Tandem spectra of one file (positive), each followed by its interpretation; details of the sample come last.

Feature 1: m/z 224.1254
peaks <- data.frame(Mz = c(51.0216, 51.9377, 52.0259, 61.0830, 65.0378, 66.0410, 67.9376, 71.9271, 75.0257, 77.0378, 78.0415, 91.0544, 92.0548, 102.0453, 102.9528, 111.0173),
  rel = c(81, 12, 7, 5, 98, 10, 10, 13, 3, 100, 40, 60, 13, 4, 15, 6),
  assignment = c("C4H3+", NA, NA, NA, "C5H5+", NA, NA, NA, NA, "C6H5+", NA, "C7H7+", NA, NA, NA, NA))
Call: The ion is C12H18NO3+. A better scan would help confirm this. (p = 0.94). RT = 11 s

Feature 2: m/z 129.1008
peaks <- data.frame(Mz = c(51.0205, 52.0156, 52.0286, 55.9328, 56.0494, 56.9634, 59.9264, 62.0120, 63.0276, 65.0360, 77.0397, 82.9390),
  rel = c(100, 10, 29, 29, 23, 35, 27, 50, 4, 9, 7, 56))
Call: Ion formula probably C6H13N2O+. A better scan would help confirm this. Some main peaks are unassigned, so the spectrum may be mixed. RT = 44 s

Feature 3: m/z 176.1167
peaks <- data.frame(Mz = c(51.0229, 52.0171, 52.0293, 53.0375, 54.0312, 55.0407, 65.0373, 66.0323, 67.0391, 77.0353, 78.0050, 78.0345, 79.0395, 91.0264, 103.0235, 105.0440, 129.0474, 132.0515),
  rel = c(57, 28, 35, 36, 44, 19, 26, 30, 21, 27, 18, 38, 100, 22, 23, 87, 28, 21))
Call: Ion formula probably C10H14N3+. A better scan would help confirm this. RT = 45 s

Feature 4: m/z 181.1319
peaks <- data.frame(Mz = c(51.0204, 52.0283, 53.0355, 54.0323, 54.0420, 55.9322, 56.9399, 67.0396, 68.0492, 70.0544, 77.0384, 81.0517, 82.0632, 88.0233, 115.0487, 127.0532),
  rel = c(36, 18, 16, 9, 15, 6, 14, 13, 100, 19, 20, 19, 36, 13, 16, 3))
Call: The ion is C10H17N2O+. A better scan would help confirm this. Some main peaks are unassigned, so the spectrum may be mixed. RT = 57 s

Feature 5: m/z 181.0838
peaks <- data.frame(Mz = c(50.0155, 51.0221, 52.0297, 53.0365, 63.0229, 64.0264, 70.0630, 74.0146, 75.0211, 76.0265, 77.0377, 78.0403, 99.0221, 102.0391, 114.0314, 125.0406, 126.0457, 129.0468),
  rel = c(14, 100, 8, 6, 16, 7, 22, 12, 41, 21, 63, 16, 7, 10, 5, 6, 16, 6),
  assignment = c(NA, "C4H3+", NA, NA, "C5H3+", NA, NA, NA, NA, NA, "C6H5+", NA, NA, NA, NA, NA, NA, NA))
Call: Ion formula probably C10H13O3+. A better scan would help confirm this. (p = 0.83). RT = 61 s.
Possible structures for C10H12O3 [M+H]+ (probability): Anisyl acetate, COc1ccc(COC(C)=O)cc1, p=17%; not listed, p=83%

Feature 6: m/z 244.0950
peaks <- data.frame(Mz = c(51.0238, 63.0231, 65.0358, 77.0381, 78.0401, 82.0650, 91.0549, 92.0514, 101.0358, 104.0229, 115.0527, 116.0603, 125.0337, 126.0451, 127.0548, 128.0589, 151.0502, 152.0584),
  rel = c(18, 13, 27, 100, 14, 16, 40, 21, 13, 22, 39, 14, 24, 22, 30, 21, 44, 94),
  assignment = c("C4H3+", "C5H3+", NA, "C6H5+", NA, "C5H8N+", "C7H7+", NA, NA, NA, "C9H7+", NA, NA, NA, "C10H7+", NA, NA, NA))
Call: Ion formula probably C14H14NO3+. This ion alone may not settle the call. (p = 0.72). RT = 66 s

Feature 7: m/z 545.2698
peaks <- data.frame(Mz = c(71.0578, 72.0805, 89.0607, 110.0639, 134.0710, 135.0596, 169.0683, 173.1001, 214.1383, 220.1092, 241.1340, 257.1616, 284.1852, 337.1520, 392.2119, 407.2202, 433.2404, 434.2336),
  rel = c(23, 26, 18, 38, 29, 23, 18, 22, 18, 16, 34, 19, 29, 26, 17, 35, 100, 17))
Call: Small ions: 89.0607 C4H9O2+, 72.0805 C4H10N+. Often a marker: 89.0607 (polyethylene glycol unit); isomers are possible. RT = 81 s

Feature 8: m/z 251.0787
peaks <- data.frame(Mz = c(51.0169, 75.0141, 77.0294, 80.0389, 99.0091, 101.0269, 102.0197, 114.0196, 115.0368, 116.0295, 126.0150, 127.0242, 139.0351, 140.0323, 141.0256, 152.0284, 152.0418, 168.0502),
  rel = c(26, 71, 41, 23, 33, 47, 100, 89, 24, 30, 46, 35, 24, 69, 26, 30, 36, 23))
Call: Small ions: 114.0196 C4H4NO3+, 102.0197 C3H4NO3+. RT = 82 s

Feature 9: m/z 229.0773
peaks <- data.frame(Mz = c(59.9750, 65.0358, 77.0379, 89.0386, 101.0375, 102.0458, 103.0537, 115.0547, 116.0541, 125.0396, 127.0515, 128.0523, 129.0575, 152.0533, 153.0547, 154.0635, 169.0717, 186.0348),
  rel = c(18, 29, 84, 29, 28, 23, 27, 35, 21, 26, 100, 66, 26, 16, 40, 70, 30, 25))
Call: Small ions: 115.0547 C9H7+, 89.0386 C7H5+. RT = 83 s

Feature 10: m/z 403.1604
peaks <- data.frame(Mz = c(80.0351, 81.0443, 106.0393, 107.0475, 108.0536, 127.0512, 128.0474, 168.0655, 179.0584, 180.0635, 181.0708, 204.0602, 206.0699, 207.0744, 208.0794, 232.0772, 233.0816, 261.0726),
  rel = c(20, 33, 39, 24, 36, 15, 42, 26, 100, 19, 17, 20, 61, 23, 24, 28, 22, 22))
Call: Candidate ion formulas, none certain: C19H23N4O6+ (100% of fragment height). RT = 89 s

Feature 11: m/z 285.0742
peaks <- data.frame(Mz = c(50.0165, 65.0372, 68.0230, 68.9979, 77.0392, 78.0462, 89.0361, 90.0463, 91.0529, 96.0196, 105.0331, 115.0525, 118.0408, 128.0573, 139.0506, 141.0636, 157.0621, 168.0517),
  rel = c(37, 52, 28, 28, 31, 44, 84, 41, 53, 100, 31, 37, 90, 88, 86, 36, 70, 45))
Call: Likely formula C16H12O5 ([M+H]+, ion C16H13O5+). Some main peaks are unassigned, so the spectrum may be mixed. RT = 90 s

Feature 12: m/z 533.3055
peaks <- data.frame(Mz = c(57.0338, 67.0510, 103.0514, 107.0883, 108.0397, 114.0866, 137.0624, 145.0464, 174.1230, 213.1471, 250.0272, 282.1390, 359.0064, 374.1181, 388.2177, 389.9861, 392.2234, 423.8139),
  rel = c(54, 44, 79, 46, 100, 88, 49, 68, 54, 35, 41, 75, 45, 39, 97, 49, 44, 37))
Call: Small ions: 57.0338 C3H5O+. RT = 94 s

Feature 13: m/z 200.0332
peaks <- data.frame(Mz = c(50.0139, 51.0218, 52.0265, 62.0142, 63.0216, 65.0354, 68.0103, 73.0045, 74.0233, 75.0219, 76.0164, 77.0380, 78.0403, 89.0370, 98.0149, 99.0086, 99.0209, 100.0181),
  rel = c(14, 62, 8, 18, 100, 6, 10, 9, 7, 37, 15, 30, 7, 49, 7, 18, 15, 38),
  assignment = c(NA, NA, NA, NA, "C5H3+", NA, NA, NA, NA, NA, NA, NA, NA, NA, NA, NA, NA, NA))
Call: Likely formula C11H5NO3 ([M+H]+, ion C11H6NO3+). (p = 0.76). RT = 95 s.
Possible structures for C11H5NO3 [M+H]+ (probability): benzo[f][1,2]benzoxazole-4,9-dione, O=C1c2ccccc2C(=O)c2oncc21, p=33%; benzo[f][1,3]benzoxazole-4,9-dione, O=C1c2ccccc2C(=O)c2ocnc21, p=11%; furo[3,2-g]quinoline-4,9-dione, O=C1c2cccnc2C(=O)c2occc21, p=6%; not listed, p=50%

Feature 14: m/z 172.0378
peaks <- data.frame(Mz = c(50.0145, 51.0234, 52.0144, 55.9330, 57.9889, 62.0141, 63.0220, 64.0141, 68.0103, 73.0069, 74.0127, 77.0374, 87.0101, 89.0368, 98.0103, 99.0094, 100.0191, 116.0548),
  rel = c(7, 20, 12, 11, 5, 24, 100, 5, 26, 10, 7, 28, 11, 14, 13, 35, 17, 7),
  assignment = c(NA, "C4H3+", NA, NA, NA, NA, "C5H3+", NA, NA, NA, NA, NA, NA, "C7H5+", NA, NA, NA, NA))
Call: Ion formula probably C10H6NO2+. (p = 0.77). RT = 96 s

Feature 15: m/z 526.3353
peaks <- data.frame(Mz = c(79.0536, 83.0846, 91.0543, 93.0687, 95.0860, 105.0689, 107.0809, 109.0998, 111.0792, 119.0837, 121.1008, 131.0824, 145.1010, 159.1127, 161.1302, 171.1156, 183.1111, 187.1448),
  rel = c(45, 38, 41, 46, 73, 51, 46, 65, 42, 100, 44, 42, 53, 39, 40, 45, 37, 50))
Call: Small ions: 145.1010 C11H13+, 95.0860 C7H11+, 91.0543 C7H7+, 83.0846 C6H11+. Often a marker: 91.0543 (benzyl or tropylium); isomers are possible. RT = 99 s

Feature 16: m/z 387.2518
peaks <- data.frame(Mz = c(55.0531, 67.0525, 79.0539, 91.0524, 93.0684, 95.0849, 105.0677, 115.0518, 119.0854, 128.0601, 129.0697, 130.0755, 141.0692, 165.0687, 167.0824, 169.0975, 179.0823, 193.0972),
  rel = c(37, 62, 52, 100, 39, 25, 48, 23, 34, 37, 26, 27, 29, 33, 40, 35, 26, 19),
  assignment = c("C4H7+", NA, "C6H7+", NA, NA, "C7H11+", NA, NA, "C9H11+", NA, "C10H9+", NA, "C11H9+", "C13H9+", NA, NA, NA, NA))
Call: Ion formula probably C22H36NaO4+. This ion alone may not settle the call. (p = 0.83). RT = 102 s

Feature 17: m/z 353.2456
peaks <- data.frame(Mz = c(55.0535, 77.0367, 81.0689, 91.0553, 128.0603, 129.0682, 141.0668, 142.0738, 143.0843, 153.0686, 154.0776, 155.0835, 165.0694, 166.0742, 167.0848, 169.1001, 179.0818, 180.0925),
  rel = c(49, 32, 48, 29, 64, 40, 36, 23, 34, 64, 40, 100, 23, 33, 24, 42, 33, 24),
  assignment = c("C4H7+", "C6H5+", "C6H9+", "C7H7+", NA, "C10H9+", NA, NA, "C11H11+", "C12H9+", NA, "C12H11+", "C13H9+", NA, "C13H11+", "C13H13+", NA, NA))
Call: Ion formula probably C24H33O2+. (p = 0.78). RT = 105 s.
Possible structures for C24H32O2 [M+H]+ (probability): CC(C=CC1CC1(C)c1ccc2c(c1)C(C)(C)CCC2(C)C)=CC(=O)O, p=43%; CCC(=CC=CC(C)=CC(=O)O)c1ccc2c(c1)C(C(C)C)CCC2C, p=7%; CC(C=CCC1CCc2cc3c(cc21)C(C)(C)CCC3(C)C)=CC(=O)O, p=5%; CC(C=CCC1(c2ccc3c(c2)C(C)(C)CCC3(C)C)CC1)=CC(=O)O, p=4%; CC(C=CCC1CCc2c1ccc1c2C(C)(C)CCC1(C)C)=CC(=O)O, p=4%; not listed, p=37%

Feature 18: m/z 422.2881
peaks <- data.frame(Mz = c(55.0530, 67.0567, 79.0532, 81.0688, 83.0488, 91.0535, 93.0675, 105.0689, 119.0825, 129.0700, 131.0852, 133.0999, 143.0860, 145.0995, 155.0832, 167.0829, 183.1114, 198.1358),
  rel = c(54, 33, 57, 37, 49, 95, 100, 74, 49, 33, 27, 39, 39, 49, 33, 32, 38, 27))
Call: The ion is C24H40NO5+. Some main peaks are unassigned, so the spectrum may be mixed. RT = 107 s

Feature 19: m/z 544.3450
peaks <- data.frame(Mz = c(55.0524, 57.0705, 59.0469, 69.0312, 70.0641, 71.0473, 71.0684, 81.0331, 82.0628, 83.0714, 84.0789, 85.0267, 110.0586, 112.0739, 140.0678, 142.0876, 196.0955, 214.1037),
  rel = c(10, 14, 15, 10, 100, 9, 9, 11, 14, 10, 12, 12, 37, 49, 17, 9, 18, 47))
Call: Small ions: 84.0789 C5H10N+, 70.0641 C4H8N+, 57.0705 C4H9+, 55.0524 C4H7+. Often a marker: 70.0641 (proline immonium); isomers are possible. RT = 128 s

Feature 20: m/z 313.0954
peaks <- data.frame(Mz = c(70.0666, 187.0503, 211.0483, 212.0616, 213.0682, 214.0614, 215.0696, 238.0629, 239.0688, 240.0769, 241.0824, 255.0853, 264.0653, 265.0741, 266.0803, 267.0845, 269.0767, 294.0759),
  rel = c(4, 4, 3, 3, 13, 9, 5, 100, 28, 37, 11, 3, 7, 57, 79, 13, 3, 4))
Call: Reads as metal adduct ion. (p = 0.53). RT = 143 s

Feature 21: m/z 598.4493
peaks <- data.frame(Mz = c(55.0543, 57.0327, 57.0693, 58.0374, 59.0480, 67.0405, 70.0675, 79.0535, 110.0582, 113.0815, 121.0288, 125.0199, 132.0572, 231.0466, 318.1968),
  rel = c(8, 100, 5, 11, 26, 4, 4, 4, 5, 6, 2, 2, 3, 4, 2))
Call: Small ions: 59.0480 C3H7O+, 57.0327 C3H5O+, 55.0543 C4H7+. RT = 143 s

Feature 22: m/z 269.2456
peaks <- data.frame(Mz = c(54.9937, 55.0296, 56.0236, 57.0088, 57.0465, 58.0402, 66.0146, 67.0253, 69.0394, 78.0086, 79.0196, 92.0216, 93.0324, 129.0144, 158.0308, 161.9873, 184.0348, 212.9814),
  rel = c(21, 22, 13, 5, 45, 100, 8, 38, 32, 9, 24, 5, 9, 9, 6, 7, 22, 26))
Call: Ion formula probably C17H33O2+. A better scan would help confirm this. Some main peaks are unassigned, so the spectrum may be mixed. RT = 144 s

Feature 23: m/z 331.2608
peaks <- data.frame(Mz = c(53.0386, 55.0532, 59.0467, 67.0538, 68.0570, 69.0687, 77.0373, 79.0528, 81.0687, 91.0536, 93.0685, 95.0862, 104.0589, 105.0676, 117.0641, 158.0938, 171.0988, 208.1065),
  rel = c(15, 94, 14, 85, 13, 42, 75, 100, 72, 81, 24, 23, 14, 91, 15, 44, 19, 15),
  assignment = c("C4H5+", "C4H7+", NA, "C5H7+", NA, "C5H9+", "C6H5+", "C6H7+", "C6H9+", "C7H7+", "C7H9+", "C7H11+", NA, NA, NA, NA, NA, NA))
Call: Likely formula C22H34O2 ([M+H]+, ion C22H35O2+). (p = 0.85). RT = 145 s

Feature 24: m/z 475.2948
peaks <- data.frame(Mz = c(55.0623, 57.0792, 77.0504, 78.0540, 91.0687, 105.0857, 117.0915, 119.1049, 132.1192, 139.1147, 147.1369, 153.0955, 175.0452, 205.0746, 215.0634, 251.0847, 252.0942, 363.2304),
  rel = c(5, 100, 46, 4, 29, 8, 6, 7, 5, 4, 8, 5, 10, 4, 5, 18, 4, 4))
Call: Small ions: 147.1369 C8H19O2+, 119.1049 C6H15O2+. RT = 151 s

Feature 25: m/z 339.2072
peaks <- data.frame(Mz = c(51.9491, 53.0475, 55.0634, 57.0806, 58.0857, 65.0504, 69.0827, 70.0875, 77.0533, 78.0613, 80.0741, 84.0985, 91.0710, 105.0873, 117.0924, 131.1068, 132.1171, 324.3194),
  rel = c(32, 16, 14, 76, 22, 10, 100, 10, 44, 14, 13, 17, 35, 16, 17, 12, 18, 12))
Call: Ion formula probably C21H27N2O2+. A better scan would help confirm this. Some main peaks are unassigned, so the spectrum may be mixed. RT = 151 s

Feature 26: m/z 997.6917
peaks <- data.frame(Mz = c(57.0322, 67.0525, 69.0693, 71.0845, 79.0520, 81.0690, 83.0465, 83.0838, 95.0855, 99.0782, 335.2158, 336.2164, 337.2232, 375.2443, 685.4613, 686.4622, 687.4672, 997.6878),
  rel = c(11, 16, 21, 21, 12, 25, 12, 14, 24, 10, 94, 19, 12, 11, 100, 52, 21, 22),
  assignment = c("C3H5O+", NA, "C5H9+", "C5H11+", NA, "C6H9+", "C3H8NaO+", "C6H11+", "C7H11+", NA, "C18H32NaO4+", NA, NA, NA, NA, NA, NA, "C57H98NaO12+ (precursor)"))
Call: Ion formula probably C57H98NaO12+. RT = 196 s

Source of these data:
Organism or sample type: Antarctic bacteria
Mass spectrometer: Agilent QTOF
Title: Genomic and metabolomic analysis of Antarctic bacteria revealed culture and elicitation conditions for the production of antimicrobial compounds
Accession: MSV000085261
